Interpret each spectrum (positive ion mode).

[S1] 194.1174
**vs over 70%** 194.1175 [C11H16NO2+ (precursor)]
**s 30 to 70%** 135.0440 [C8H7O2+ (C3H9N lost)]
**m 10 to 30%** 58.0656 [C3H8N+]
**w up to 10%** 136.0478 107.0490 [C7H7O+ (C4H9NO lost)] 177.0546 109.0285 [C6H5O2+ (C5H11N lost)] 89.0597
Assignment: [M]+ of C11H16NO2; best candidate, uncertain: (4-carboxyphenyl)methyl-trimethylazanium, C[N+](C)(C)Cc1ccc(C(=O)O)cc1. Confidence 0.56. Eluted at 3.2 min.
Structure candidates for C11H16NO2 [M]+, most likely first: (4-carboxyphenyl)methyl-trimethylazanium, C[N+](C)(C)Cc1ccc(C(=O)O)cc1, p=0.56; (3-carboxyphenyl)methyl-trimethylazanium, C[N+](C)(C)Cc1cccc(C(=O)O)c1, p=0.06; not listed, p=0.38

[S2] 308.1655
**vs over 70%** 58.0656 [C3H8N+]
**m 10 to 30%** 126.1280 [C8H16N+]
**w up to 10%** 86.0963 [C5H12N+] 72.0809 [C4H10N+] 90.9769 122.0337 90.8971
Assignment: Best ion formula, uncertain: C20H22NO2+. A better scan would help confirm this. Confidence 0.67. Eluted at 3.2 min.

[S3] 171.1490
**vs over 70%** 171.1492 [C9H19N2O+ (precursor)] 100.1121 [C6H14N+ (C3H5NO lost)] 89.0710 [C3H9N2O+ (C6H10 lost)]
**s 30 to 70%** 142.1465 130.0611 88.9526 148.9771 72.0447 [C3H6NO+ (C6H13N lost)]
**m 10 to 30%** 130.9665 113.1073 [C6H13N2+ (C3H6O lost)] 83.0856 [C6H11+ (C3H8N2O lost)] 72.0811 [C4H10N+ (C5H9NO lost)] 125.9610
**w up to 10%** 107.9504 148.0185 106.9634 101.1154 89.9398 143.1496 130.0078 97.0077 128.1434 124.9735 84.9600
Assignment: Likely formula C9H18N2O ([M+H]+, ion C9H19N2O+). Confidence 0.78. Eluted at 3.2 min.
Structure candidates for C9H18N2O [M+H]+, most likely first: 2-amino-N-cyclohexylpropanamide, CC(N)C(=O)NC1CCCCC1, p=0.24; 1-Cyclohexyl-3-ethylurea, CCNC(=O)NC1CCCCC1, p=0.12; not listed, p=0.64

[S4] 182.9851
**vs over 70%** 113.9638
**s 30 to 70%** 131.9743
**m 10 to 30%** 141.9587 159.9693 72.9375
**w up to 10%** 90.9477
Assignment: Reads as inorganic or metal-containing ion. Confidence 0.80. Eluted at 3.2 min.

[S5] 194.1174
**vs over 70%** 194.1175 [C11H16NO2+ (precursor)]
**s 30 to 70%** 135.0440 [C8H7O2+ (C3H9N lost)]
**m 10 to 30%** 58.0656 [C3H8N+]
**w up to 10%** 136.0476 177.0548 107.0493 [C7H7O+ (C4H9NO lost)] 89.0597 170.9731 81.0336 [C5H5O+] 145.0283 109.0286
Assignment: [M]+ of C11H16NO2; best candidate, uncertain: (4-carboxyphenyl)methyl-trimethylazanium, C[N+](C)(C)Cc1ccc(C(=O)O)cc1. Confidence 0.56. Eluted at 3.4 min.
Structure candidates for C11H16NO2 [M]+, most likely first: (4-carboxyphenyl)methyl-trimethylazanium, C[N+](C)(C)Cc1ccc(C(=O)O)cc1, p=0.56; (3-carboxyphenyl)methyl-trimethylazanium, C[N+](C)(C)Cc1cccc(C(=O)O)c1, p=0.06; not listed, p=0.38

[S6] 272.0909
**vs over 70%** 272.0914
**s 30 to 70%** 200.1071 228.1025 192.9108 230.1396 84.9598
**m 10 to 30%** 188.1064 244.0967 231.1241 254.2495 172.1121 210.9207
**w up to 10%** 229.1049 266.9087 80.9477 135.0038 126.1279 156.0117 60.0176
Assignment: Best ion formula, uncertain: C15H14NO4+. Eluted at 3.4 min.

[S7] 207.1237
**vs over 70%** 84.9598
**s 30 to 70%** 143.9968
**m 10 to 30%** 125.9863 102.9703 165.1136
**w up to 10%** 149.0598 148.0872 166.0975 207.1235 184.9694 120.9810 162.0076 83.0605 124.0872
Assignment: Best ion formula, uncertain: C10H15N4O+. The call may need more than this one scan. Some main peaks are unassigned, so the spectrum may be mixed. Eluted at 3.4 min.

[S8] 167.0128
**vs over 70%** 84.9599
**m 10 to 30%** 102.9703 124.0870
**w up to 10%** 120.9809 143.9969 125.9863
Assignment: Reads as inorganic or metal-containing ion. Confidence 0.80. Eluted at 3.4 min.

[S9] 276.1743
**vs over 70%** 276.1745 [C20H22N+ (precursor)] 58.0656 [C3H8N+]
**s 30 to 70%** 84.0810 [C5H10N+]
**w up to 10%** 210.9509 231.1169 [C18H15+ (C2H7N lost)] 168.9898 253.0840 226.0386 165.8353 198.0915 62.0658
Assignment: [M+H]+ of C20H21N; best candidate, uncertain: cyclobenzaprine, CN(C)CCC=C1c2ccccc2C=Cc2ccccc21. Class: Dibenzocycloheptenes. Confidence 0.54. Eluted at 3.4 min.
Structure candidates, most likely first: cyclobenzaprine, CN(C)CCC=C1c2ccccc2C=Cc2ccccc21 as [M+H]+, p=0.54; E-10-Hydroxyamitriptyline, CN(C)CCC=C1c2ccccc2CC(O)c2ccccc21 as [M+H-H2O]+, p=0.12; not listed, p=0.34

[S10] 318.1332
**vs over 70%** 290.1019 [C15H16NO5+ (C2H4 lost)]
**s 30 to 70%** 272.0915 [C15H14NO4+ (C2H6O lost)]
**m 10 to 30%** 318.1334 [C17H20NO5+ (precursor)] 291.1050
**w up to 10%** 273.0946 228.1021 [C14H14NO2+ (C3H6O3 lost)] 200.1075 [C13H14NO+] 163.0993 244.0977 [C14H14NO3+ (C3H6O2 lost)]
Assignment: Likely formula C17H19NO5 ([M+H]+, ion C17H20NO5+). Confidence 0.88. Eluted at 3.4 min.

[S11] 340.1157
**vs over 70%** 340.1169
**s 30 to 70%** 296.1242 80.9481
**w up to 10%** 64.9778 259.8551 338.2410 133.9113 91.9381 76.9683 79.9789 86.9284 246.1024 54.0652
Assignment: Best ion formula, uncertain: C17H19NNaO5+. Another ion of the same compound would help confirm this. Eluted at 3.4 min.

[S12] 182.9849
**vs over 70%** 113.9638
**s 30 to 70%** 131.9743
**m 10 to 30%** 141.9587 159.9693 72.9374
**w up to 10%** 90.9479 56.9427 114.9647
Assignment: Reads as inorganic or metal-containing ion. Confidence 0.80. Eluted at 3.4 min.

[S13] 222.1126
**vs over 70%** 222.1125 [C12H16NO3+ (precursor)]
**s 30 to 70%** 90.9767 58.0656 [C3H8N+] 119.0491 [C8H7O+] 178.1227 [C11H16NO+ (CO2 lost)]
**m 10 to 30%** 163.0386 [C9H7O3+ (C3H9N lost)] 199.9973 135.0439 [C8H7O2+ (C4H9NO lost)] 91.0544 [C7H7+]
**w up to 10%** 176.9807 174.9849 179.1254 120.0525 60.0814 [C3H10N+] 59.0735 118.0410 163.0745
Assignment: Composition C12H16NO3+; not identified further. Confidence 1.00. Eluted at 3.4 min.
Structure candidates for C12H16NO3 [M]+, most likely first: C[N+](C)(C)CC(=O)c1ccc(C(=O)O)cc1 (in silico), p=0.09; C[N+](C)(C)C(C(=O)O)C(=O)c1ccccc1 (in silico), p=0.07; not listed, p=0.84

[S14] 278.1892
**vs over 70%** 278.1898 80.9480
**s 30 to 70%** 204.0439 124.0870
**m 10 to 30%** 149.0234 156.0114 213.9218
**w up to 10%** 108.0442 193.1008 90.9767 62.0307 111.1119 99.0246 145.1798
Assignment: Best ion formula, uncertain: C20H24N+. A better scan would help confirm this. Some main peaks are unassigned, so the spectrum may be mixed. Eluted at 3.5 min.

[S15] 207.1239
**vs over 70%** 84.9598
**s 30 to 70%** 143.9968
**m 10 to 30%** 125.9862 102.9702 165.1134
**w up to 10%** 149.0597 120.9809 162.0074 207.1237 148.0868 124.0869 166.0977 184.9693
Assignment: Best ion formula, uncertain: C10H15N4O+. The call may need more than this one scan. Some main peaks are unassigned, so the spectrum may be mixed. Eluted at 3.5 min.

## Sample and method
Sample origin: Mus musculus
MS platform: Q Exactive
Preparation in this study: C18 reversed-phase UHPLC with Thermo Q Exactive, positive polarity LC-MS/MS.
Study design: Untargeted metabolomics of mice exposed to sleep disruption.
Strain: C57BL/6N
Method: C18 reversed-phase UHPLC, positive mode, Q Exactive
Material: standard mix
Run type: standard
Project: ONR MouseStudy
Keywords: Sleep disruption
